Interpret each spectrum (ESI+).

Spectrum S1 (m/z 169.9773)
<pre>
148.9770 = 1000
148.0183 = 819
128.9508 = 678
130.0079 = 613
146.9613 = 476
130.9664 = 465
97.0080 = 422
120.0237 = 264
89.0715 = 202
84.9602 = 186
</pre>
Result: Probably not a sample metabolite as such: iron adduct ion, FeC4H6N2O2+. Observed at 10.9 min.

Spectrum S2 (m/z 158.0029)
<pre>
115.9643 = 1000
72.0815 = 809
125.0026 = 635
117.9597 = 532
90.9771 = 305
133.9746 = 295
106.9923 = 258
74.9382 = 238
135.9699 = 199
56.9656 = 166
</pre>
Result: Unassigned. Observed at 10.9 min.

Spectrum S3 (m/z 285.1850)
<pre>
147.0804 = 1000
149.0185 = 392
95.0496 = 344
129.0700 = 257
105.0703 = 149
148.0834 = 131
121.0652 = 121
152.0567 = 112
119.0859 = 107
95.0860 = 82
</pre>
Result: Tentatively 16-Oxocafestol, CC12CCc3occc3C1CCC13CC(=O)C(CCC12)C3 or a related isomer (C19H24O2, [M+H]+). Observed at 10.9 min.
Annotated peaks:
- 95.0496: C6H7O+ (C13H18O lost)
- 95.0860: C7H11+ (C12H14O2 lost)
- 105.0703: C8H9+ (C11H16O2 lost)
- 119.0859: C9H11+ (C10H14O2 lost)
- 121.0652: C8H9O+ (C11H16O lost)
- 129.0700: C10H9+ (C9H16O2 lost)
- 147.0804: C10H11O+ (C9H14O lost)

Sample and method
Species: Streptomyces nojiriensis
Acquired on: Q Exactive HF
Study design: Test upload of LC-MS data from Streptomyces nojiriensis, strain JCM3382, with three runs that appear to be replicates.
Strain: JCM3382
Study: Test upload 20210730 test Data set
Tags: none
